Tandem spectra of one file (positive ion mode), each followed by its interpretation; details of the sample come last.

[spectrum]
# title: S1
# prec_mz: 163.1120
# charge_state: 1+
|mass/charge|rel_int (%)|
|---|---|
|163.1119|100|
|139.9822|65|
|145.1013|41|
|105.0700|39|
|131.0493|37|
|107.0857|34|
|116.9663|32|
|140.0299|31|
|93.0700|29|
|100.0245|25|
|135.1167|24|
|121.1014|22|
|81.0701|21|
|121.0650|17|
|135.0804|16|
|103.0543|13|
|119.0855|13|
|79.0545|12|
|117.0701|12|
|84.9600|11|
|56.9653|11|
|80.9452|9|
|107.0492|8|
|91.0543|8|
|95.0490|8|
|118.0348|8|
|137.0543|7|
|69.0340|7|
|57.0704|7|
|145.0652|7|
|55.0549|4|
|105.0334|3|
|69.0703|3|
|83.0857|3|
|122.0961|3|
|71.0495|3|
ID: Composition C11H15O+; not identified further. Eluted at 3.0 min.
Fragment ions: 163.1119 precursor; 145.1013 C11H13+; 135.1167 C10H15+; 135.0804 C9H11O+; 121.0650 C8H9O+; 119.0855 C9H11+; 117.0701 C9H9+; 107.0857 C8H11+; 107.0492 C7H7O+; 105.0700 C8H9+; 105.0334 C7H5O+; 103.0543 C8H7+; 95.0490 C6H7O+; 93.0700 C7H9+; 91.0543 C7H7+; 83.0857 C6H11+; 81.0701 C6H9+; 79.0545 C6H7+; 71.0495 C4H7O+; 69.0703 C5H9+; 69.0340 C4H5O+; 57.0704 C4H9+; 55.0549 C4H7+

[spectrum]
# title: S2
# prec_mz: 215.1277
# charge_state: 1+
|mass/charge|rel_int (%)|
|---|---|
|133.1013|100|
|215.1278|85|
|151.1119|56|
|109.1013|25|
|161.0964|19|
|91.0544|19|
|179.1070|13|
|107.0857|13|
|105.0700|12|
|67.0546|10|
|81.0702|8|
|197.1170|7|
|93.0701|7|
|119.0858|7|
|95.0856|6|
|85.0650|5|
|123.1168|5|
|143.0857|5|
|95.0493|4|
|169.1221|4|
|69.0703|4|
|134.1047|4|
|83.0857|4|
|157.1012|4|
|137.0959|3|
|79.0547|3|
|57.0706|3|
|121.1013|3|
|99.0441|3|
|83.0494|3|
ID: A weak lead: FA 11:2;O2, C11H18O4, [M+H]+. Eluted at 3.1 min.
Fragment ions: 215.1278 precursor; 197.1170 C11H17O3+; 179.1070 C11H15O2+; 169.1221 C10H17O2+; 161.0964 C11H13O+; 151.1119 C10H15O+; 143.0857 C11H11+; 123.1168 C9H15+; 119.0858 C9H11+; 109.1013 C8H13+; 107.0857 C8H11+; 105.0700 C8H9+; 95.0856 C7H11+; 95.0493 C6H7O+; 93.0701 C7H9+; 91.0544 C7H7+; 85.0650 C5H9O+; 81.0702 C6H9+; 69.0703 C5H9+; 67.0546 C5H7+

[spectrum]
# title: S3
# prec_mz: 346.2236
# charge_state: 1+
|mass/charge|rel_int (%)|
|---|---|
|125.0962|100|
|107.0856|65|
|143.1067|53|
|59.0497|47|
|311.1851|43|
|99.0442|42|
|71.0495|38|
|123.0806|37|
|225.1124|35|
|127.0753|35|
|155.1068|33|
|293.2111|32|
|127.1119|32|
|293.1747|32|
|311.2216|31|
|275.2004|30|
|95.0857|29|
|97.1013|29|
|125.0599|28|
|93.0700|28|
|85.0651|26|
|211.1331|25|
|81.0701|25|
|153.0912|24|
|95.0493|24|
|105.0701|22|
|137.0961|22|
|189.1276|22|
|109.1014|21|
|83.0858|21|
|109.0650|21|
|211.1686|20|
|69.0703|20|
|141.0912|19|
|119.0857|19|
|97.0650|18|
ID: Ion C17H32NO6+, likely [M+NH4]+ of C17H28O6; structure open. Eluted at 3.0 min.
Fragment ions: 311.1851 C17H27O5+; 293.1747 C17H25O4+; 211.1686 C13H23O2+; 211.1331 C12H19O3+; 189.1276 C13H17O+; 155.1068 C9H15O2+; 153.0912 C9H13O2+; 143.1067 C8H15O2+; 141.0912 C8H13O2+; 137.0961 C9H13O+; 127.1119 C8H15O+; 127.0753 C7H11O2+; 125.0599 C7H9O2+; 119.0857 C9H11+; 109.1014 C8H13+; 109.0650 C7H9O+; 107.0856 C8H11+; 105.0701 C8H9+; 99.0442 C5H7O2+; 97.1013 C7H13+; 97.0650 C6H9O+; 95.0857 C7H11+; 95.0493 C6H7O+; 93.0700 C7H9+; 85.0651 C5H9O+; 83.0858 C6H11+; 81.0701 C6H9+; 71.0495 C4H7O+; 69.0703 C5H9+; 59.0497 C3H7O+

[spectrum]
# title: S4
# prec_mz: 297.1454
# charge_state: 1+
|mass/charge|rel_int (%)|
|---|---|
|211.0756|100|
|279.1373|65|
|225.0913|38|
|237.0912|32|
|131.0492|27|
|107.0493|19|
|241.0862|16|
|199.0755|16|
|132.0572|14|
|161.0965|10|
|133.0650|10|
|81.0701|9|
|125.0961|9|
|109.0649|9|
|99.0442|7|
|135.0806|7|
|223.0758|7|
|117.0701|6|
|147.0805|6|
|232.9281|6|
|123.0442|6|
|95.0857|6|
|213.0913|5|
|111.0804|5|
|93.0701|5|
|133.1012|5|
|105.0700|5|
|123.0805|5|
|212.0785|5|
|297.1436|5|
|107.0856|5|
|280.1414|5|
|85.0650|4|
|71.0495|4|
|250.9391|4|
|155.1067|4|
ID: Small ions: 135.0806 C9H11O+, 123.0442 C7H7O2+, 117.0701 C9H9+, 109.0649 C7H9O+, 107.0493 C7H7O+, 99.0442 C5H7O2+, 95.0857 C7H11+, 93.0701 C7H9+, 81.0701 C6H9+. Formula candidates: C17H22NaO3+, score 0.09. Eluted at 3.1 min.

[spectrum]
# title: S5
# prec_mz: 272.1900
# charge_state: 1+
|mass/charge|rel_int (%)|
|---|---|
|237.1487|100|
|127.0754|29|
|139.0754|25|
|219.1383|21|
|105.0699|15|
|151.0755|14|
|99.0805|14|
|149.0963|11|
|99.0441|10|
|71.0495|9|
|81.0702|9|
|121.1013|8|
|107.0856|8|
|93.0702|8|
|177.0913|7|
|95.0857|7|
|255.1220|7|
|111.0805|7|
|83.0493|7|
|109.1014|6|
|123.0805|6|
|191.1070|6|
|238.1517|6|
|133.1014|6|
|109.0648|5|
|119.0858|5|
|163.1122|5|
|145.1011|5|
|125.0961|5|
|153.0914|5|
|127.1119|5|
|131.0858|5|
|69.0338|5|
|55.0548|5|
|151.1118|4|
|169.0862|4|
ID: Small ions: 109.1014 C8H13+, 107.0856 C8H11+, 95.0857 C7H11+, 93.0702 C7H9+, 81.0702 C6H9+, 71.0495 C4H7O+. Eluted at 3.1 min.

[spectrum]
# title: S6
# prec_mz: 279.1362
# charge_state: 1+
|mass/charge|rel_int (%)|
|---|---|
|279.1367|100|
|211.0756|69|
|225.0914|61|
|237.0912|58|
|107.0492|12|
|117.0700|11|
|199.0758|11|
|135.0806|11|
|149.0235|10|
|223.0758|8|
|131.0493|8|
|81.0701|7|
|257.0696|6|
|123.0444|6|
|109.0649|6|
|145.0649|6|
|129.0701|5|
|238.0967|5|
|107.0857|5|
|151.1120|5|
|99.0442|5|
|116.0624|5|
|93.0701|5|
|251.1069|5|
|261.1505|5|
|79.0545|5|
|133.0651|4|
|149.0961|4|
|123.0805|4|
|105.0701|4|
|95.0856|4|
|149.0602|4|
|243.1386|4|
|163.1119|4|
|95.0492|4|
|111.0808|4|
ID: Ion C19H19O2+, likely [M+H]+ of C19H18O2; structure open. Eluted at 3.1 min.
Ranked candidates: Oc1ccc2cc1Oc1ccc(cc1)CCC=CC=CC2 as [M+H]+ 25%; Oc1ccc2cc1Oc1ccc(cc1)CCC=CC(O)CC2 as [M+H-H2O]+ 4%; none of these 71%
Fragment ions: 279.1367 precursor; 251.1069 C17H15O2+; 237.0912 C16H13O2+; 225.0914 C15H13O2+; 223.0758 C15H11O2+; 211.0756 C14H11O2+; 199.0758 C13H11O2+; 163.1119 C11H15O+; 149.0961 C10H13O+; 149.0602 C9H9O2+; 145.0649 C10H9O+; 135.0806 C9H11O+; 133.0651 C9H9O+; 131.0493 C9H7O+; 129.0701 C10H9+; 123.0444 C7H7O2+; 117.0700 C9H9+; 111.0808 C7H11O+; 109.0649 C7H9O+; 107.0857 C8H11+; 107.0492 C7H7O+; 105.0701 C8H9+; 99.0442 C5H7O2+; 95.0856 C7H11+; 95.0492 C6H7O+; 93.0701 C7H9+; 81.0701 C6H9+; 79.0545 C6H7+

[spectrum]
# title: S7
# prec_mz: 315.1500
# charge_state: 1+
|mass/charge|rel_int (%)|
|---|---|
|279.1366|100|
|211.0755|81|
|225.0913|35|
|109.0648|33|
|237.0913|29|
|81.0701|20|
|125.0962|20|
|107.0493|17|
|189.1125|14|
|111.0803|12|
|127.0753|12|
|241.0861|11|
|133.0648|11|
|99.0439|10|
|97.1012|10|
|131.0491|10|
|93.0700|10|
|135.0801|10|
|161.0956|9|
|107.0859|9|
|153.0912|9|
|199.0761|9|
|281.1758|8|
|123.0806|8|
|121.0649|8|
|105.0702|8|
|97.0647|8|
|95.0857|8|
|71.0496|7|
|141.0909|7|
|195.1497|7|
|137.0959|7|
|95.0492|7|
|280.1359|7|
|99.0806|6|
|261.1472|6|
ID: Small ions: 121.0649 C8H9O+, 109.0648 C7H9O+, 107.0859 C8H11+, 107.0493 C7H7O+, 105.0702 C8H9+, 99.0806 C6H11O+, 97.1012 C7H13+, 95.0857 C7H11+, 95.0492 C6H7O+, 93.0700 C7H9+, 81.0701 C6H9+, 71.0496 C4H7O+. Eluted at 3.1 min.

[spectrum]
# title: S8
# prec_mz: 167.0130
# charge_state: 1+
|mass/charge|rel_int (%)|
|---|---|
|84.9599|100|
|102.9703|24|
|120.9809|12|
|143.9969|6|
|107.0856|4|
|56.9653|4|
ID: Likely inorganic or metal-containing ion. Eluted at 3.0 min.

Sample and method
Organism: Homo sapiens
MS platform: Q Exactive
Preparation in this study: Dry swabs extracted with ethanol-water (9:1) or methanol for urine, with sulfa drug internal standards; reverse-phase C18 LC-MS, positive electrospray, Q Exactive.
Method: C18 positive ESI, Q Exactive
Extract: ethanol-water (9:1)
Material: vagina
Clinical group: healthy
Dataset: Amerindians UrbanizationGradient
Accession: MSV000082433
